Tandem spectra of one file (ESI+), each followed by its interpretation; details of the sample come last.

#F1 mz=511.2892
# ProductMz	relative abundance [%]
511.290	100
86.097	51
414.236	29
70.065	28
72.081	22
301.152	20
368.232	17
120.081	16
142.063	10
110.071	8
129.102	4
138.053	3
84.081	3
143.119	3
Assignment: Fragments with one fitting formula: 143.119 C7H15N2O+, 120.081 C8H10N+, 110.071 C5H8N3+, 86.097 C5H12N+, 84.081 C5H10N+, 72.081 C4H10N+, 70.065 C4H8N+. Commonly read as 120.081 (phenylalanine immonium), 110.071 (histidine immonium), 86.097 (leucine or isoleucine immonium), though other structures fit. Formula: undetermined. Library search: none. Observed at 231 s.

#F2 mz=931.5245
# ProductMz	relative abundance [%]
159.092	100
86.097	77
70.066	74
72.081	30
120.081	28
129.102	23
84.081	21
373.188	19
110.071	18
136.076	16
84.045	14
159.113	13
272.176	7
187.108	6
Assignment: Fragments with one fitting formula: 159.113 C7H15N2O2+, 159.092 C10H11N2+, 136.076 C8H10NO+, 120.081 C8H10N+, 110.071 C5H8N3+, 86.097 C5H12N+, 84.081 C5H10N+, 84.045 C4H6NO+, 72.081 C4H10N+, 70.066 C4H8N+. Commonly read as 159.092 (tryptophan immonium), 136.076 (tyrosine immonium), 120.081 (phenylalanine immonium), though other structures fit. Formula: undetermined. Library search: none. Observed at 231 s.

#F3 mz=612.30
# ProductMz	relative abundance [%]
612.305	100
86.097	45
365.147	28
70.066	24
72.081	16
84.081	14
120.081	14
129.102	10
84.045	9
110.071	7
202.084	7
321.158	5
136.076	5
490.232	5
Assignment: Fragments with one fitting formula: 136.076 C8H10NO+, 120.081 C8H10N+, 110.071 C5H8N3+, 86.097 C5H12N+, 84.081 C5H10N+, 84.045 C4H6NO+, 72.081 C4H10N+, 70.066 C4H8N+. Commonly read as 120.081 (phenylalanine immonium), 110.071 (histidine immonium), 86.097 (leucine or isoleucine immonium), though other structures fit. Formula: undetermined. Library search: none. Observed at 229 s.

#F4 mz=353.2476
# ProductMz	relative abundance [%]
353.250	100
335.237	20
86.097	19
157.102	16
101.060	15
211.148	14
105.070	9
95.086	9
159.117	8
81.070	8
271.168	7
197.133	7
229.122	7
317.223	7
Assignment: Fragments with one fitting formula: 159.117 C12H15+, 157.102 C12H13+, 105.070 C8H9+, 101.060 C5H9O2+, 95.086 C7H11+, 86.097 C5H12N+, 81.070 C6H9+. Commonly read as 86.097 (leucine or isoleucine immonium), though other structures fit. Formula: undetermined. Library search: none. Observed at 237 s.

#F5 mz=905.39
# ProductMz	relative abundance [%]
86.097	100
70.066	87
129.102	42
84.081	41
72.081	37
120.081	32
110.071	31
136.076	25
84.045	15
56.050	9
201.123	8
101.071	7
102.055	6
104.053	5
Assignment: Fragments with one fitting formula: 136.076 C8H10NO+, 120.081 C8H10N+, 110.071 C5H8N3+, 102.055 C4H8NO2+, 101.071 C4H9N2O+, 86.097 C5H12N+, 84.081 C5H10N+, 84.045 C4H6NO+, 72.081 C4H10N+, 70.066 C4H8N+, 56.050 C3H6N+. Commonly read as 136.076 (tyrosine immonium), 120.081 (phenylalanine immonium), 110.071 (histidine immonium), though other structures fit. Formula: undetermined. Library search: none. Observed at 236 s.

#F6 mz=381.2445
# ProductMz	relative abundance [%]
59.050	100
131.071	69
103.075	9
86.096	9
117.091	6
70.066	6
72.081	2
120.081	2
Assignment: Fragments with one fitting formula: 131.071 C6H11O3+, 117.091 C6H13O2+, 103.075 C5H11O2+, 86.096 C5H12N+, 70.066 C4H8N+, 59.050 C3H7O+. Formula: undetermined. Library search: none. Observed at 233 s.

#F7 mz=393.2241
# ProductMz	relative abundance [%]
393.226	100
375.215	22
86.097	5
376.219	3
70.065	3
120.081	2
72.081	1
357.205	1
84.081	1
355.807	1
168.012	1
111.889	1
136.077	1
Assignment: Fragments with one fitting formula: 120.081 C8H10N+, 86.097 C5H12N+, 70.065 C4H8N+. Commonly read as 86.097 (leucine or isoleucine immonium), though other structures fit. Formula: undetermined. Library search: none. Observed at 232 s.

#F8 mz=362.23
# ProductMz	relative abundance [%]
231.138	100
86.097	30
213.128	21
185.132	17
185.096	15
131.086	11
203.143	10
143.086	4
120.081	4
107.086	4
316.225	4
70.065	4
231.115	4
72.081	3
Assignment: Fragments with one fitting formula: 131.086 C10H11+, 86.097 C5H12N+. Commonly read as 86.097 (leucine or isoleucine immonium), though other structures fit. Formula: undetermined. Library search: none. Observed at 237 s.

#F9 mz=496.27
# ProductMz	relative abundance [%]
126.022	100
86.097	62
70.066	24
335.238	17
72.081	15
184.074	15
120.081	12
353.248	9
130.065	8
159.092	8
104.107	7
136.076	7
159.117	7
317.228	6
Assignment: Fragments with one fitting formula: 159.117 C12H15+, 159.092 C10H11N2+, 136.076 C8H10NO+, 130.065 C9H8N+, 120.081 C8H10N+, 104.107 C5H14NO+, 86.097 C5H12N+, 72.081 C4H10N+, 70.066 C4H8N+. Commonly read as 70.066 (proline immonium), though other structures fit. Formula: undetermined. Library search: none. Observed at 235 s.

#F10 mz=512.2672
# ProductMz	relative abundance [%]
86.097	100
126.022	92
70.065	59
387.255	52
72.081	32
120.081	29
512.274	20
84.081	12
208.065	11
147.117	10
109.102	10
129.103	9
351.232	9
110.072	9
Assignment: Fragments with one fitting formula: 147.117 C11H15+, 120.081 C8H10N+, 109.102 C8H13+, 86.097 C5H12N+, 84.081 C5H10N+, 72.081 C4H10N+, 70.065 C4H8N+. Commonly read as 120.081 (phenylalanine immonium), 86.097 (leucine or isoleucine immonium), 70.065 (proline immonium), though other structures fit. Formula: undetermined. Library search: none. Observed at 237 s.

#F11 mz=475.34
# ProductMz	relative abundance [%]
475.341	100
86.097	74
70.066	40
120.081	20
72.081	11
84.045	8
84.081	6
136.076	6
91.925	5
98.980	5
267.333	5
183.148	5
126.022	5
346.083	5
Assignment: Fragments with one fitting formula: 136.076 C8H10NO+, 120.081 C8H10N+, 86.097 C5H12N+, 84.081 C5H10N+, 84.045 C4H6NO+, 72.081 C4H10N+, 70.066 C4H8N+. Commonly read as 120.081 (phenylalanine immonium), 86.097 (leucine or isoleucine immonium), 70.066 (proline immonium), though other structures fit. Formula: undetermined. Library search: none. Observed at 239 s.

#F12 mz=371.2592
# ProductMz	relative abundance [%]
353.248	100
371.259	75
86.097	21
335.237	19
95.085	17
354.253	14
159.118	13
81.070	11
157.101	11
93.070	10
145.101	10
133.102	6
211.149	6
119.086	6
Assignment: Fragments with one fitting formula: 159.118 C12H15+, 157.101 C12H13+, 145.101 C11H13+, 133.102 C10H13+, 119.086 C9H11+, 95.085 C7H11+, 93.070 C7H9+, 86.097 C5H12N+, 81.070 C6H9+. Commonly read as 86.097 (leucine or isoleucine immonium), though other structures fit. Formula: undetermined. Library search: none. Observed at 236 s.

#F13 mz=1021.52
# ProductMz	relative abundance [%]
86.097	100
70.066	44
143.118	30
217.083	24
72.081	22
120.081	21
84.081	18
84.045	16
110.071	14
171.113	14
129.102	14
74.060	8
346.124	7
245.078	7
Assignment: Fragments with one fitting formula: 171.113 C8H15N2O2+, 143.118 C7H15N2O+, 120.081 C8H10N+, 110.071 C5H8N3+, 86.097 C5H12N+, 84.081 C5H10N+, 84.045 C4H6NO+, 74.060 C3H8NO+, 72.081 C4H10N+, 70.066 C4H8N+. Commonly read as 120.081 (phenylalanine immonium), 86.097 (leucine or isoleucine immonium), 84.081 (lysine or pipecolate immonium), though other structures fit. Formula: undetermined. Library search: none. Observed at 229 s.

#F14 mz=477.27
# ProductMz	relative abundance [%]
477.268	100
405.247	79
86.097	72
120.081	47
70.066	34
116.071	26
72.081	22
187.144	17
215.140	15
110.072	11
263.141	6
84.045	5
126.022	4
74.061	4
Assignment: Fragments with one fitting formula: 120.081 C8H10N+, 116.071 C5H10NO2+, 110.072 C5H8N3+, 86.097 C5H12N+, 84.045 C4H6NO+, 74.061 C3H8NO+, 72.081 C4H10N+, 70.066 C4H8N+. Commonly read as 120.081 (phenylalanine immonium), 86.097 (leucine or isoleucine immonium), 70.066 (proline immonium), though other structures fit. Formula: undetermined. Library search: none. Observed at 227 s.

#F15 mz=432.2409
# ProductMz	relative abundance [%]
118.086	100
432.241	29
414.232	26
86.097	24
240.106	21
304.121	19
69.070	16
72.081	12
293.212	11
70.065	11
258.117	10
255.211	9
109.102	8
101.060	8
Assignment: Fragments with one fitting formula: 118.086 C5H12NO2+, 109.102 C8H13+, 101.060 C5H9O2+, 86.097 C5H12N+, 72.081 C4H10N+, 70.065 C4H8N+, 69.070 C5H9+. Commonly read as 86.097 (leucine or isoleucine immonium), though other structures fit. Formula: undetermined. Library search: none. Observed at 237 s.

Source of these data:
Organism: Mus musculus
Acquired on: Q Exactive
Material: caecum
Extract: methanol-water (1:1)
Method: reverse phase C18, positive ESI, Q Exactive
Title: ABX 3D Mouse Plates 1-16
Tags: 3DMouse
